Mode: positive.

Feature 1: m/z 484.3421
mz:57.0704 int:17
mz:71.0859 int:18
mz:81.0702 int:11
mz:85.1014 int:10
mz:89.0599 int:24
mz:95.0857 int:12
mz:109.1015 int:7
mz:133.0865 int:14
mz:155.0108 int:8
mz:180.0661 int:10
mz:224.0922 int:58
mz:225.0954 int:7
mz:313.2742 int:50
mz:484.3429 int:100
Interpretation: Small ions: 133.0865 C6H13O3+, 109.1015 C8H13+, 95.0857 C7H11+, 89.0599 C4H9O2+, 85.1014 C6H13+, 81.0702 C6H9+, 71.0859 C5H11+, 57.0704 C4H9+. Formula: undetermined. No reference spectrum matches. RT 5.3 min.

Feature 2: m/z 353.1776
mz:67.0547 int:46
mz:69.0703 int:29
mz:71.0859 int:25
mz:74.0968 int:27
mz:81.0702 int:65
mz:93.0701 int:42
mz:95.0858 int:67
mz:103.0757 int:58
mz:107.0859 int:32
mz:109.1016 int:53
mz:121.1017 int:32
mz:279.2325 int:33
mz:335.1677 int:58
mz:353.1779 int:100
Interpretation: Mass differences fit H2O to 335.1677. Small ions: 109.1016 C8H13+, 107.0859 C8H11+, 103.0757 C5H11O2+, 95.0858 C7H11+, 93.0701 C7H9+, 81.0702 C6H9+, 74.0968 C4H12N+, 71.0859 C5H11+, 69.0703 C5H9+, 67.0547 C5H7+. Formula: undetermined. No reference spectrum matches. RT 5.2 min.

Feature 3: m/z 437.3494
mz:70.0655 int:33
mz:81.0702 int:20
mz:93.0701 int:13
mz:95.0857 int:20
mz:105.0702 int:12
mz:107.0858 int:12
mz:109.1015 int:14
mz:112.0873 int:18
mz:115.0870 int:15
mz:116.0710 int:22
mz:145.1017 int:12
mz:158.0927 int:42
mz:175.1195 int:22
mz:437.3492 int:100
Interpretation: Probably FA 18:2 amide of arginine, C24H44N4O3, as [M+H]+. RT 5.0 min.
Fragment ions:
70.0655 C4H8N+
81.0702 C6H9+
93.0701 C7H9+
95.0857 C7H11+
105.0702 C8H9+
107.0858 C8H11+
109.1015 C8H13+
112.0873 C5H10N3+
115.0870 C5H11N2O+
116.0710 C5H10NO2+
145.1017 C11H13+
158.0927 C6H12N3O2+
175.1195 C6H15N4O2+
437.3492 C24H45N4O3+ (precursor)

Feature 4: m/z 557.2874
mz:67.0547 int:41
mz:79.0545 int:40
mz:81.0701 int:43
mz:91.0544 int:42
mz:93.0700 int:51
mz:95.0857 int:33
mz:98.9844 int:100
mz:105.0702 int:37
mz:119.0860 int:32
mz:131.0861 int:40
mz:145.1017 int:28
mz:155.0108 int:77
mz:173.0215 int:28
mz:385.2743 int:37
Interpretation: A weak lead: LPG 22:6, C28H45O9P, [M+H]+. RT 5.1 min.
Fragment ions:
67.0547 C5H7+
79.0545 C6H7+
81.0701 C6H9+
91.0544 C7H7+
93.0700 C7H9+
95.0857 C7H11+
98.9844 H4O4P+
105.0702 C8H9+
119.0860 C9H11+
131.0861 C10H11+
145.1017 C11H13+
155.0108 C3H8O5P+
173.0215 C3H10O6P+
385.2743 C25H37O3+

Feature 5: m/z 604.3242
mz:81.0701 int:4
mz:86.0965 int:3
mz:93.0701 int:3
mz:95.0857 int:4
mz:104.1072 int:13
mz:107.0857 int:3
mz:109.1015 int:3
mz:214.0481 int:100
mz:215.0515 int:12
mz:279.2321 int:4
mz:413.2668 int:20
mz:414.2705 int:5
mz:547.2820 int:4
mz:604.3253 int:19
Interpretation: Tentative composition C34H47NNaO7+. Another ion of the same compound would help confirm this. RT 5.0 min.
Fragment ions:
81.0701 C6H9+
95.0857 C7H11+
104.1072 C5H14NO+
214.0481 C10H9NNaO3+
413.2668 C24H38NaO4+
604.3253 C34H47NNaO7+ (precursor)

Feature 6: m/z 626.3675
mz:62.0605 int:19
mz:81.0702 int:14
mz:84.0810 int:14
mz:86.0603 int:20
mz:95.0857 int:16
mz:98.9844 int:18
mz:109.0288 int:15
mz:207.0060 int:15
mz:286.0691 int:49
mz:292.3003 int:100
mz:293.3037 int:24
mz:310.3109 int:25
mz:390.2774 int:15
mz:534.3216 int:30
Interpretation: Tentative composition C29H57NO11P+. RT 5.2 min.
Fragment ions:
62.0605 C2H8NO+
81.0702 C6H9+
84.0810 C5H10N+
86.0603 C4H8NO+
95.0857 C7H11+
98.9844 H4O4P+
109.0288 C6H5O2+
207.0060 C6H8O6P+
286.0691 C8H17NO8P+
292.3003 C20H38N+
310.3109 C20H40NO+
390.2774 C20H41NO4P+
534.3216 C26H49NO8P+

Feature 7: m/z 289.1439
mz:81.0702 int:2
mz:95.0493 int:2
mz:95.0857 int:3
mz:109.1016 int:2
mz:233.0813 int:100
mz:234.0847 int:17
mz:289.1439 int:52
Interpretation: C17H21O4+; most likely C17H20O4 as [M+H]+. No structure assigned. This scan alone may not settle the call. RT 5.1 min.
Fragment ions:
233.0813 C13H13O4+
289.1439 C17H21O4+ (precursor)

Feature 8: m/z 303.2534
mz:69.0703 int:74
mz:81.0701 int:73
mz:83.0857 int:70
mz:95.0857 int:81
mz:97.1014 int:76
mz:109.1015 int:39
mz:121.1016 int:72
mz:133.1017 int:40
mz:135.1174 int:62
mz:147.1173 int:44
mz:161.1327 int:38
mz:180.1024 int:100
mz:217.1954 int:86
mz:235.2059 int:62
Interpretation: C17H35O4+; most likely C17H34O4 as [M+H]+. No structure assigned. RT 4.6 min.
Possible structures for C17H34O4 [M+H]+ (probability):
methyl 10,16-dihydroxyhexadecanoate, COC(=O)CCCCCCCCC(O)CCCCCCO: 28%
methyl 9,16-dihydroxyhexadecanoate, COC(=O)CCCCCCCC(O)CCCCCCCO: 14%
methyl 7,16-dihydroxyhexadecanoate, COC(=O)CCCCCC(O)CCCCCCCCCO: 4%
methyl 8,16-dihydroxyhexadecanoate, COC(=O)CCCCCCC(O)CCCCCCCCO: 3%
other: 51%
Fragment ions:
69.0703 C5H9+
81.0701 C6H9+
83.0857 C6H11+
95.0857 C7H11+
97.1014 C7H13+
109.1015 C8H13+
133.1017 C10H13+
135.1174 C10H15+
147.1173 C11H15+
161.1327 C12H17+
217.1954 C16H25+
235.2059 C16H27O+

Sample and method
Source: Mus musculus
Instrument: Q Exactive
Material: feces
Title: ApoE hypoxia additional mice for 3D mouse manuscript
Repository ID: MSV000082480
